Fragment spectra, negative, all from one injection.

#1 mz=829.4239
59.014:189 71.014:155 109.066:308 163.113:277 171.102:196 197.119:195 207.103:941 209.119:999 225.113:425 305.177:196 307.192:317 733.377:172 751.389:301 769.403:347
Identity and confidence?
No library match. No confident formula. Neutral losses: C2H4O2 to 769.403. Fragments with one fitting formula: 171.102 C9H15O3-, 163.113 C11H15O-, 109.066 C7H9O-, 71.014 C3H3O2-, 59.014 C2H3O2-. CE 27.5.

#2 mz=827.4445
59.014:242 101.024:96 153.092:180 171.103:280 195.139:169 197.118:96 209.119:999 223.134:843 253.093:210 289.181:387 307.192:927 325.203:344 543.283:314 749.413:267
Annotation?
Tentative composition C42H67O16-. CE 27.5.
Fragment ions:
- 59.014: C2H3O2-
- 101.024: C4H5O3-
- 153.092: C9H13O2-
- 171.103: C9H15O3-
- 195.139: C12H19O2-
- 197.118: C11H17O3-
- 209.119: C12H17O3-
- 223.134: C13H19O3-
- 253.093: C9H17O8-
- 289.181: C18H25O3-
- 307.192: C18H27O4-
- 325.203: C18H29O5-
- 543.283: C27H43O11-
- 749.413: C40H61O13-

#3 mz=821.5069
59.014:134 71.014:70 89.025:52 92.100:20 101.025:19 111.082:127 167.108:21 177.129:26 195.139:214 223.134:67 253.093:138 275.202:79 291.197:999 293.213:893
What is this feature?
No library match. No confident formula. Fragments with one fitting formula: 111.082 C7H11O-, 89.025 C3H5O3-, 71.014 C3H3O2-, 59.014 C2H3O2-. CE 27.5.

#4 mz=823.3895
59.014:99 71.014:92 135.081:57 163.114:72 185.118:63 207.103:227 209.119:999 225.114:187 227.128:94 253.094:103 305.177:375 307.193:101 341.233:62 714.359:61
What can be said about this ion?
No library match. No confident formula. Fragments with one fitting formula: 135.081 C9H11O-, 71.014 C3H3O2-, 59.014 C2H3O2-. CE 27.5.

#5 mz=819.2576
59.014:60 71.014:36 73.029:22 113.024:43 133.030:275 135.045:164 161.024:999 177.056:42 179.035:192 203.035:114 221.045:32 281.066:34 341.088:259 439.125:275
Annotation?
Tentative composition C35H47O22-. CE 27.5.
Fragment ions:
- 59.014: C2H3O2-
- 113.024: C5H5O3-
- 133.030: C8H5O2-
- 135.045: C8H7O2-
- 161.024: C9H5O3-
- 177.056: C10H9O3-
- 179.035: C9H7O4-
- 203.035: C11H7O4-
- 341.088: C15H17O9-
- 439.125: C20H23O11-

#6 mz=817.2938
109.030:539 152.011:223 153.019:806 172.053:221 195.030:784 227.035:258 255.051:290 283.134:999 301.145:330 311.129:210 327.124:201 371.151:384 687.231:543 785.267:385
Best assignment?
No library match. No confident formula. Neutral losses: CH4O to 785.267. Fragments with one fitting formula: 109.030 C6H5O2-. CE 27.5.

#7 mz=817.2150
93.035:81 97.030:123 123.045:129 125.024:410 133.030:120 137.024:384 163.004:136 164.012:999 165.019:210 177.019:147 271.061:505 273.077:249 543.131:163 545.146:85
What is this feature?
Tentative composition C45H37O15-. CE 27.5.
Fragment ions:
- 93.035: C6H5O-
- 97.030: C5H5O2-
- 123.045: C7H7O2-
- 125.024: C6H5O3-
- 133.030: C8H5O2-
- 137.024: C7H5O3-
- 165.019: C8H5O4-
- 177.019: C9H5O4-
- 271.061: C15H11O5-
- 273.077: C15H13O5-
- 543.131: C30H23O10-
- 545.146: C30H25O10-

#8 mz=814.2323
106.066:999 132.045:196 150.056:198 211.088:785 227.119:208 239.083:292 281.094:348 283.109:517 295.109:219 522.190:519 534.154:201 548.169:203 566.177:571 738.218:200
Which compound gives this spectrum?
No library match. No confident formula. Fragments with one fitting formula: 106.066 C7H8N-. CE 27.5.

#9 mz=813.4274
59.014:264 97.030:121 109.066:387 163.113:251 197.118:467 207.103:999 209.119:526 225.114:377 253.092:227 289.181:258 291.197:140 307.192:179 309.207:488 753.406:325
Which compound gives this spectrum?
Tentative composition C41H65O16-. CE 27.5.
Fragment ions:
- 59.014: C2H3O2-
- 97.030: C5H5O2-
- 109.066: C7H9O-
- 163.113: C11H15O-
- 197.118: C11H17O3-
- 207.103: C12H15O3-
- 209.119: C12H17O3-
- 225.114: C12H17O4-
- 289.181: C18H25O3-
- 291.197: C18H27O3-
- 307.192: C18H27O4-
- 309.207: C18H29O4-
- 753.406: C39H61O14-

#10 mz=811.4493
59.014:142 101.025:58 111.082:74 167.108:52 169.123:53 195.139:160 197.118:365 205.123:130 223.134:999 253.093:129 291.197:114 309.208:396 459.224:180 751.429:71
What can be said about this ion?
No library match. No confident formula. Fragments with one fitting formula: 111.082 C7H11O-, 101.025 C4H5O3-, 59.014 C2H3O2-. CE 27.5.

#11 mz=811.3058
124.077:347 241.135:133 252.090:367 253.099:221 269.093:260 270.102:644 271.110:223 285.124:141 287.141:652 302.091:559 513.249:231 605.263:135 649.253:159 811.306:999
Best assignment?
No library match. No confident formula. Neutral losses: C6H10O5 to 649.253. Fragments with one fitting formula: 124.077 C7H10NO-. CE 27.5.

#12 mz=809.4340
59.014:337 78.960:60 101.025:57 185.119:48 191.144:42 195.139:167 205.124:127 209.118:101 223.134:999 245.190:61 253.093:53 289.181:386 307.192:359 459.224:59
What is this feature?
Tentative composition C42H65O15-. CE 27.5.
Fragment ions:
- 59.014: C2H3O2-
- 101.025: C4H5O3-
- 185.119: C10H17O3-
- 191.144: C13H19O-
- 195.139: C12H19O2-
- 205.124: C13H17O2-
- 209.118: C12H17O3-
- 223.134: C13H19O3-
- 245.190: C17H25O-
- 253.093: C9H17O8-
- 289.181: C18H25O3-
- 307.192: C18H27O4-
- 459.224: C22H35O10-

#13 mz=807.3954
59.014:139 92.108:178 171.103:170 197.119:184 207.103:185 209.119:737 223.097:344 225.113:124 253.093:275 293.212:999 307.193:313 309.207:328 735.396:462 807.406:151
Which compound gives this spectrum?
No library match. No confident formula. Fragments with one fitting formula: 171.103 C9H15O3-, 59.014 C2H3O2-. CE 27.5.

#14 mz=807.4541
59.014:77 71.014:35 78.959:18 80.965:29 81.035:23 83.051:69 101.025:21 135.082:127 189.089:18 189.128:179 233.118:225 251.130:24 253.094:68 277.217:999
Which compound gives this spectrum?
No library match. No confident formula. Fragments with one fitting formula: 135.082 C9H11O-, 83.051 C5H7O-, 59.014 C2H3O2-. CE 27.5.

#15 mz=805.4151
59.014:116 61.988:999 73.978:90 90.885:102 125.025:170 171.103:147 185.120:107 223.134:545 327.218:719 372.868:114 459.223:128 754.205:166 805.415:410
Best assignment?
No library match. No confident formula. Fragments with one fitting formula: 171.103 C9H15O3-, 125.025 C6H5O3-, 59.014 C2H3O2-. CE 27.5.

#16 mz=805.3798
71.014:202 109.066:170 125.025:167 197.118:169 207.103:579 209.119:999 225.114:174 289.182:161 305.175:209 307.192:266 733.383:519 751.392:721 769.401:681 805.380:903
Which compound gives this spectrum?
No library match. No confident formula. Fragments with one fitting formula: 125.025 C6H5O3-, 109.066 C7H9O-, 71.014 C3H3O2-. CE 27.5.

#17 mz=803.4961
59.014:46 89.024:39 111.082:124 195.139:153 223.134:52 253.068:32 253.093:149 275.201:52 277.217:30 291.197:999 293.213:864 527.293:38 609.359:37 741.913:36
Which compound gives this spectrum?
Tentative composition C45H71O12-. CE 27.5.
Fragment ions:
- 59.014: C2H3O2-
- 111.082: C7H11O-
- 195.139: C12H19O2-
- 223.134: C13H19O3-
- 253.093: C9H17O8-
- 291.197: C18H27O3-
- 293.213: C18H29O3-

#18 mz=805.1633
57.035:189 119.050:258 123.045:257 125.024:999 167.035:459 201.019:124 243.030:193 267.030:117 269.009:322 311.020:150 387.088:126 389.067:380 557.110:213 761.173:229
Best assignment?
Tentative composition C39H33O19-. CE 27.5.
Fragment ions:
- 57.035: C3H5O-
- 119.050: C8H7O-
- 123.045: C7H7O2-
- 125.024: C6H5O3-
- 167.035: C8H7O4-
- 243.030: C13H7O5-
- 387.088: C23H15O6-
- 389.067: C22H13O7-
- 557.110: C30H21O11-
- 761.173: C38H33O17-

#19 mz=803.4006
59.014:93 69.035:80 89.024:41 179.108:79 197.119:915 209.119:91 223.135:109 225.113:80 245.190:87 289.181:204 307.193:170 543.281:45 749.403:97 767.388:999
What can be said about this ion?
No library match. No confident formula. Fragments with one fitting formula: 69.035 C4H5O-, 59.014 C2H3O2-. CE 27.5.

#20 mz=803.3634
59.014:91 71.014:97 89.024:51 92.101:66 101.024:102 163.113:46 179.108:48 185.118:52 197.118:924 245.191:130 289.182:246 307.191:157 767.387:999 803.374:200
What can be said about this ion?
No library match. No confident formula. Neutral losses: HCl to 767.387. Fragments with one fitting formula: 101.024 C4H5O3-, 89.024 C3H5O3-, 71.014 C3H3O2-, 59.014 C2H3O2-. CE 27.5.

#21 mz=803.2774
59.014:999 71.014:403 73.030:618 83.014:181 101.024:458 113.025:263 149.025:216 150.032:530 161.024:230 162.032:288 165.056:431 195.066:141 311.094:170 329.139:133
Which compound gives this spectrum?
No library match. No confident formula. Fragments with one fitting formula: 113.025 C5H5O3-, 101.024 C4H5O3-, 83.014 C4H3O2-, 73.030 C3H5O2-, 71.014 C3H3O2-, 59.014 C2H3O2-. Possible markers: 113.025 (hexuronic acid or hexose fragment). CE 27.5.

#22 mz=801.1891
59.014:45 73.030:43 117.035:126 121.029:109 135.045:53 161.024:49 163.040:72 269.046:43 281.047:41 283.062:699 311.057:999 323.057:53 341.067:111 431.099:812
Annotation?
Likely formula C36H36O18 ([M+HCOO]-, ion C37H37O20-). CE 27.5.
Fragment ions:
- 59.014: C2H3O2-
- 73.030: C3H5O2-
- 117.035: C8H5O-
- 121.029: C7H5O2-
- 135.045: C8H7O2-
- 161.024: C9H5O3-
- 163.040: C9H7O3-
- 269.046: C15H9O5-
- 281.047: C16H9O5-
- 283.062: C16H11O5-
- 311.057: C17H11O6-
- 341.067: C18H13O7-
- 431.099: C21H19O10-

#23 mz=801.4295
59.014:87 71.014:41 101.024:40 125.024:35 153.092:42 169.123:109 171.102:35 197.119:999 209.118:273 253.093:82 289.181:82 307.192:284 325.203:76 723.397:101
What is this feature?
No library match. No confident formula. Fragments with one fitting formula: 169.123 C10H17O2-, 59.014 C2H3O2-. CE 27.5.

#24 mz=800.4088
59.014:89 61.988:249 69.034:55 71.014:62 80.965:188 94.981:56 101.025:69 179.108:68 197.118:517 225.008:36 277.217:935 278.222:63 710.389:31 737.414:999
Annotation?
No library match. No confident formula. Fragments with one fitting formula: 101.025 C4H5O3-, 71.014 C3H3O2-, 69.034 C4H5O-, 59.014 C2H3O2-. CE 27.5.

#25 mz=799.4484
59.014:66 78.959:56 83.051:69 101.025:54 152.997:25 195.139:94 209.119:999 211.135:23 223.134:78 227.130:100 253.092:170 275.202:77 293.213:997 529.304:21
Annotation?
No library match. No confident formula. Fragments with one fitting formula: 101.025 C4H5O3-, 83.051 C5H7O-, 59.014 C2H3O2-. CE 27.5.

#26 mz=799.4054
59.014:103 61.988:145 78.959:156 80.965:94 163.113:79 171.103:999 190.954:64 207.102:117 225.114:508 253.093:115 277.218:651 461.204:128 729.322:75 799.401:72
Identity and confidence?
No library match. No confident formula. Fragments with one fitting formula: 171.103 C9H15O3-, 163.113 C11H15O-, 59.014 C2H3O2-. CE 27.5.

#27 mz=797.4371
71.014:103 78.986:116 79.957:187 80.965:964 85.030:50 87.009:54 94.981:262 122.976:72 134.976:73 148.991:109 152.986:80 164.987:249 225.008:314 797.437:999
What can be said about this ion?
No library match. No confident formula. Fragments with one fitting formula: 87.009 C3H3O3-, 85.030 C4H5O2-, 71.014 C3H3O2-. CE 27.5.

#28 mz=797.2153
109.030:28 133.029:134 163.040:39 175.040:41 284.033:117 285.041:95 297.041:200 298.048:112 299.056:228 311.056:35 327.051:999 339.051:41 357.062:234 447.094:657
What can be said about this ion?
Likely formula C35H42O21 ([M-H]-, ion C35H41O21-). Class: Flavonoids. CE 27.5.
Fragment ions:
- 133.029: C8H5O2-
- 175.040: C10H7O3-
- 284.033: C15H8O6-•
- 285.041: C15H9O6-
- 297.041: C16H9O6-
- 298.048: C16H10O6-•
- 299.056: C16H11O6-
- 327.051: C17H11O7-
- 339.051: C18H11O7-
- 357.062: C18H13O8-
- 447.094: C21H19O11-

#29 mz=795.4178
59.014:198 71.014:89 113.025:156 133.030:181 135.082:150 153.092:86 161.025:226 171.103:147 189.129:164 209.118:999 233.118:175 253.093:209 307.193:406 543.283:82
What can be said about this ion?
Tentative composition C41H63O15-. CE 27.5.
Fragment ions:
- 59.014: C2H3O2-
- 71.014: C3H3O2-
- 113.025: C5H5O3-
- 133.030: C8H5O2-
- 135.082: C9H11O-
- 153.092: C9H13O2-
- 161.025: C9H5O3-
- 171.103: C9H15O3-
- 189.129: C13H17O-
- 209.118: C12H17O3-
- 233.118: C14H17O3-
- 253.093: C9H17O8-
- 543.283: C27H43O11-

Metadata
Study organism: Alsophila spinulosa
Acquired on: Q Exactive
Title: Reference metabolome of Alsophila spinulosa, several tissues, redundant spectra removed
